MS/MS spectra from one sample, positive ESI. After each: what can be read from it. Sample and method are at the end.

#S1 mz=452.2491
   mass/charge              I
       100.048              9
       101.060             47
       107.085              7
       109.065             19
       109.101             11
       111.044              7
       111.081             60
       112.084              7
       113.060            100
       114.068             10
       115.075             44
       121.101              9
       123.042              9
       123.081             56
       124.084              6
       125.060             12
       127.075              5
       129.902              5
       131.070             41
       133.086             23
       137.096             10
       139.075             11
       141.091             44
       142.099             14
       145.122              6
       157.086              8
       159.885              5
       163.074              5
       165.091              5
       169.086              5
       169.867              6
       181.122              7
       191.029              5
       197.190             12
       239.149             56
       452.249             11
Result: Tentative composition C20H38NO10+. Retention 391 s.
Annotated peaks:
452.249: C20H38NO10+ (precursor)
239.149: C10H23O6+
197.190: C13H25O+
181.122: C11H17O2+
165.091: C10H13O2+
157.086: C8H13O3+
145.122: C8H17O2+
141.091: C8H13O2+
139.075: C8H11O2+
137.096: C9H13O+
127.075: C7H11O2+
125.060: C7H9O2+
115.075: C6H11O2+
113.060: C6H9O2+
111.081: C7H11O+
111.044: C6H7O2+
109.101: C8H13+
109.065: C7H9O+
107.085: C8H11+
101.060: C5H9O2+

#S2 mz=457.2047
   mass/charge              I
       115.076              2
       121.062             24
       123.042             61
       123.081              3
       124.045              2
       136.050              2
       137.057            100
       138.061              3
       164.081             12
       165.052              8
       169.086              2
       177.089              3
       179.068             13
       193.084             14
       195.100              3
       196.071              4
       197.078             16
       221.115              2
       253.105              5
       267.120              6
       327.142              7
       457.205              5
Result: C20H34NaO10+; most likely C20H34O10 as [M+Na]+. No structure assigned. Retention 392 s.
Annotated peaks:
457.205: C20H34NaO10+ (precursor)
327.142: C14H24NaO7+
267.120: C12H20NaO5+
253.105: C11H18NaO5+
197.078: C8H14NaO4+
193.084: C9H14NaO3+
179.068: C8H12NaO3+
165.052: C7H10NaO3+
137.057: C6H10NaO2+
123.042: C5H8NaO2+
121.062: C6H10NaO+

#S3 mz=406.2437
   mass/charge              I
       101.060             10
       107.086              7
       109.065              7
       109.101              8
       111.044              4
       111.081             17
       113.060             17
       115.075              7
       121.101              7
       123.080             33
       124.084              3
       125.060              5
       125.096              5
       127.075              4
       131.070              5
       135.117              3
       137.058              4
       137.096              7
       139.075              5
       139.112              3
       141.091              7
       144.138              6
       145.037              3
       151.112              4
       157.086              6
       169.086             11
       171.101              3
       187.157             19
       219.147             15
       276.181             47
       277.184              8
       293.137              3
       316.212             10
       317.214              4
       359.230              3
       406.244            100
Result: Tentative composition C19H36NO8+. This scan alone may not settle the call. Retention 411 s.
Annotated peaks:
406.244: C19H36NO8+ (precursor)
316.212: C16H30NO5+ (loss of C3H6O3)
276.181: C13H26NO5+
171.101: C9H15O3+
157.086: C8H13O3+
151.112: C10H15O+
141.091: C8H13O2+
139.112: C9H15O+
139.075: C8H11O2+
137.096: C9H13O+
135.117: C10H15+
127.075: C7H11O2+
125.096: C8H13O+
125.060: C7H9O2+
115.075: C6H11O2+
113.060: C6H9O2+
111.081: C7H11O+
111.044: C6H7O2+
109.101: C8H13+
109.065: C7H9O+
107.086: C8H11+
101.060: C5H9O2+

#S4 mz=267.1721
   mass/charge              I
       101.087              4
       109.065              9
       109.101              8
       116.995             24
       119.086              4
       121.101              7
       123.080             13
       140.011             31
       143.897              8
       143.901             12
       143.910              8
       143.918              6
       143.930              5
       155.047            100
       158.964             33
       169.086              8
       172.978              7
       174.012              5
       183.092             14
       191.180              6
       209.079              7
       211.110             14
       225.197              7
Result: Mass differences fit C4H8 to 211.110. By mass alone: 109.101 C8H13+, 109.065 C7H9O+. Retention 432 s.

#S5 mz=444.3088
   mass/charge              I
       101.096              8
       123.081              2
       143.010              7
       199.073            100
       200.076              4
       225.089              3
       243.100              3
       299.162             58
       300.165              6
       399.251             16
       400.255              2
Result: C20H47NO7P+; most likely C20H43O7P as [M+NH4]+. No structure assigned. Retention 449 s.
Ranked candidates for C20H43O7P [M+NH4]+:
0.10 CCCCCCOCCOP(=O)(OCCOCCCC)OCCOCCCC (in silico)
0.90 something else
Annotated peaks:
399.251: C18H40O7P+ (loss of C2H7N)
299.162: C12H28O6P+
199.073: C6H16O5P+
143.010: C2H8O5P+
101.096: C6H13O+

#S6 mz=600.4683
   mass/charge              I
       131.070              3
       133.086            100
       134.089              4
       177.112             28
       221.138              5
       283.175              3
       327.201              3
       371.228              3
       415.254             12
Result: Likely Polidocanol, CCCCCCCCCCCCOCCOCCOCCOCCOCCOCCOCCOCCOCCO or a close isomer (C30H62O10, [M+NH4]+). Class: Organooxygen compounds. Retention 465 s.
Ranked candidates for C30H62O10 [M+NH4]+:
0.70 Polidocanol, CCCCCCCCCCCCOCCOCCOCCOCCOCCOCCOCCOCCOCCO
0.30 something else
Annotated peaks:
415.254: C18H39O10+
221.138: C10H21O5+
177.112: C8H17O4+

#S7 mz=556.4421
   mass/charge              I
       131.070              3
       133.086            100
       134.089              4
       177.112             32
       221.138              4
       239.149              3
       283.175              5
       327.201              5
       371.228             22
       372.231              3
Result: Tentatively Octaethylene glycol monododecyl ether, CCCCCCCCCCCCOCCOCCOCCOCCOCCOCCOCCOCCO or a related isomer (C28H58O9, [M+NH4]+). Class: Organooxygen compounds. Retention 466 s.
Ranked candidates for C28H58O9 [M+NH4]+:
0.68 Octaethylene glycol monododecyl ether, CCCCCCCCCCCCOCCOCCOCCOCCOCCOCCOCCOCCO
0.32 something else
Annotated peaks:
371.228: C16H35O9+
327.201: C14H31O8+
283.175: C12H27O7+
221.138: C10H21O5+
177.112: C8H17O4+

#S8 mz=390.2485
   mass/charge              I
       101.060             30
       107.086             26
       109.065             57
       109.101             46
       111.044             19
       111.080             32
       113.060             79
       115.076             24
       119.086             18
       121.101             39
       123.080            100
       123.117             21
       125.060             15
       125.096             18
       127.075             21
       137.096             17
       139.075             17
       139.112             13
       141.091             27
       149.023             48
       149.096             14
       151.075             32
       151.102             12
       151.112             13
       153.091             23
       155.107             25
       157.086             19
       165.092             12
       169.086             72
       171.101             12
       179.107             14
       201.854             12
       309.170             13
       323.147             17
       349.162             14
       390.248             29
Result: C19H36NO7+; most likely C19H32O7 as [M+NH4]+. No structure assigned. Retention 466 s.
Annotated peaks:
390.248: C19H36NO7+ (precursor)
309.170: C17H25O5+ (loss of C2H11NO2)
179.107: C11H15O2+
171.101: C9H15O3+
165.092: C10H13O2+
157.086: C8H13O3+
155.107: C9H15O2+
153.091: C9H13O2+
151.112: C10H15O+
151.075: C9H11O2+
149.096: C10H13O+
149.023: C8H5O3+
141.091: C8H13O2+
139.112: C9H15O+
139.075: C8H11O2+
137.096: C9H13O+
127.075: C7H11O2+
125.096: C8H13O+
125.060: C7H9O2+
123.117: C9H15+
119.086: C9H11+
115.076: C6H11O2+
113.060: C6H9O2+
111.080: C7H11O+
111.044: C6H7O2+
109.101: C8H13+
109.065: C7H9O+
107.086: C8H11+
101.060: C5H9O2+

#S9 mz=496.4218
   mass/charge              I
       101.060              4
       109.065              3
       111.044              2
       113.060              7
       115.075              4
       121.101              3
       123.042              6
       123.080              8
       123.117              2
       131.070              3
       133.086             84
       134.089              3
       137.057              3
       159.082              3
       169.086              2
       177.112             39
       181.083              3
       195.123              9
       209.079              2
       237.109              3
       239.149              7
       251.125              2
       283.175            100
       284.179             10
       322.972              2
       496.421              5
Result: Tentatively 3,6,9,12,15,18-Hexaoxadotriacontan-1-ol, CCCCCCCCCCCCCCOCCOCCOCCOCCOCCOCCO or a related isomer (C26H54O7, [M+NH4]+). Class: Organooxygen compounds. Retention 468 s.
Ranked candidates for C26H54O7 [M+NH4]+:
0.43 3,6,9,12,15,18-Hexaoxadotriacontan-1-ol, CCCCCCCCCCCCCCOCCOCCOCCOCCOCCOCCO
0.07 CCCCCCCCCCCCC(C)OCCOCCOCCOCCOCCOCCO (in silico)
0.50 something else
Annotated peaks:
496.421: C26H58NO7+ (precursor)
283.175: C12H27O7+
239.149: C10H23O6+
195.123: C8H19O5+
113.060: C6H9O2+

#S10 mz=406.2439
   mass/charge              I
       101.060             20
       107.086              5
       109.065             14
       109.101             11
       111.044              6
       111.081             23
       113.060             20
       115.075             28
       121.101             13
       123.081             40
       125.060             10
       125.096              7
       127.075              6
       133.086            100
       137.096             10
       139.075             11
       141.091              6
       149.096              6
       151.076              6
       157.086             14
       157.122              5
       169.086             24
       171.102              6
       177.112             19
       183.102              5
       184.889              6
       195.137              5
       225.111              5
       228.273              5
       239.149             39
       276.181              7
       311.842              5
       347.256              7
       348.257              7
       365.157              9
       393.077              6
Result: Tentative composition C19H36NO8+. Retention 469 s.
Annotated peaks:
276.181: C13H26NO5+
239.149: C10H23O6+
195.137: C12H19O2+
183.102: C10H15O3+
177.112: C8H17O4+
171.102: C9H15O3+
157.122: C9H17O2+
157.086: C8H13O3+
151.076: C9H11O2+
149.096: C10H13O+
141.091: C8H13O2+
139.075: C8H11O2+
137.096: C9H13O+
127.075: C7H11O2+
125.096: C8H13O+
125.060: C7H9O2+
115.075: C6H11O2+
113.060: C6H9O2+
111.081: C7H11O+
111.044: C6H7O2+
109.101: C8H13+
109.065: C7H9O+
107.086: C8H11+
101.060: C5H9O2+

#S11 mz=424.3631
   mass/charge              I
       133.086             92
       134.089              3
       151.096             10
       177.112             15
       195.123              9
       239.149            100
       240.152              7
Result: Likely Laureth-5, CCCCCCCCCCCCOCCOCCOCCOCCOCCO or a close isomer (C22H46O6, [M+NH4]+). Class: Organooxygen compounds. Retention 469 s.
Ranked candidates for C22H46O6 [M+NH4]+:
0.44 Laureth-5, CCCCCCCCCCCCOCCOCCOCCOCCOCCO
0.17 CCCCCCCCCCC(C)OCCOCCOCCOCCOCCO
0.04 CCCCCCCCCC(CC)OCCOCCOCCOCCOCCO
0.03 CCCCCCCC(CCCC)OCCOCCOCCOCCOCCO
0.32 something else
Annotated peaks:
239.149: C10H23O6+
195.123: C8H19O5+
151.096: C6H15O4+

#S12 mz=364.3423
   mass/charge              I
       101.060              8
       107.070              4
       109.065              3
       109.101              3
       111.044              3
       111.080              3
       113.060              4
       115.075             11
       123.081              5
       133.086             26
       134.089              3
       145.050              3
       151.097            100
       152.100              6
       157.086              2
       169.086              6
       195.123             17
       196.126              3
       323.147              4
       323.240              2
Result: Tentative composition C20H46NO4+. Retention 471 s.
Ranked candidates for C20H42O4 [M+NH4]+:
0.38 2-[2-(2-tetradecoxyethoxy)ethoxy]ethanol, CCCCCCCCCCCCCCOCCOCCOCCO
0.62 something else
Annotated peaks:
151.097: C6H15O4+
115.075: C6H11O2+
101.060: C5H9O2+

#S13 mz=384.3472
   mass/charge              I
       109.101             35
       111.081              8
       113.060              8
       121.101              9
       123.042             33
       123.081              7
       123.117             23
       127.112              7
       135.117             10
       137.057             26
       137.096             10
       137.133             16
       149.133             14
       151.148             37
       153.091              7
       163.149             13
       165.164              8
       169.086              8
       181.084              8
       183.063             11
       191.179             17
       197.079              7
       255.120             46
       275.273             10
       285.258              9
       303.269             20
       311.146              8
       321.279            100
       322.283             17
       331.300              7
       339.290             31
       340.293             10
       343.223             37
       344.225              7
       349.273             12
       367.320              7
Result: Mass differences fit C2H7N to 339.290. By mass alone: 165.164 C12H21+, 163.149 C12H19+, 153.091 C9H13O2+, 151.148 C11H19+, 149.133 C11H17+, 137.133 C10H17+, 137.096 C9H13O+, 135.117 C10H15+, 127.112 C8H15O+, 123.117 C9H15+, 113.060 C6H9O2+, 111.081 C7H11O+, 109.101 C8H13+. Retention 472 s.

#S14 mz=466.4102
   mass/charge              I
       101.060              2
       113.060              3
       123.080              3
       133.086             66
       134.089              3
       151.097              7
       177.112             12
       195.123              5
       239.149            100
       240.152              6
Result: Tentative composition C25H56NO6+. Retention 484 s.
Ranked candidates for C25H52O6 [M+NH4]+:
0.22 CCCCCCCCCCCCCCCOCCOCCOCCOCCOCCO
0.03 CCCCCCCCCCCCCC(C)OCCOCCOCCOCCOCCO (in silico)
0.75 something else
Annotated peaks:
239.149: C10H23O6+
195.123: C8H19O5+
151.097: C6H15O4+

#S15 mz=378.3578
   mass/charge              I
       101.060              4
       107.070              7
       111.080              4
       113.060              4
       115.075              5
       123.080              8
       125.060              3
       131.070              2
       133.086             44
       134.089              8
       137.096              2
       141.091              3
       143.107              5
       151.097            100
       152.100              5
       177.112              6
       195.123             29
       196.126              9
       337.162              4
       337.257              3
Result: Tentatively 2-[2-(2-pentadecoxyethoxy)ethoxy]ethanol, CCCCCCCCCCCCCCCOCCOCCOCCO or a related isomer (C21H44O4, [M+NH4]+). Retention 484 s.
Ranked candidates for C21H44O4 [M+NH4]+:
0.54 2-[2-(2-pentadecoxyethoxy)ethoxy]ethanol, CCCCCCCCCCCCCCCOCCOCCOCCO
0.46 something else
Annotated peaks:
151.097: C6H15O4+
143.107: C8H15O2+
115.075: C6H11O2+
113.060: C6H9O2+
107.070: C4H11O3+

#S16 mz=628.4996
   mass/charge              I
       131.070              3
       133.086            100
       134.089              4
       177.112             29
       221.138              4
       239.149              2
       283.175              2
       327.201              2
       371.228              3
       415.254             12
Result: Tentatively CCCCCCCCCCCCCCOCCOCCOCCOCCOCCOCCOCCOCCOCCO or a related isomer (C32H66O10, [M+NH4]+). Class: Organooxygen compounds. Retention 493 s.
Ranked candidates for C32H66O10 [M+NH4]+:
0.52 CCCCCCCCCCCCCCOCCOCCOCCOCCOCCOCCOCCOCCOCCO
0.48 something else
Annotated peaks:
415.254: C18H39O10+
221.138: C10H21O5+
177.112: C8H17O4+

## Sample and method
Acquired on: Q Exactive
Run type: blank
Method: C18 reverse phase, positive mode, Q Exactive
Title: Populus trees 153 microbial isolates
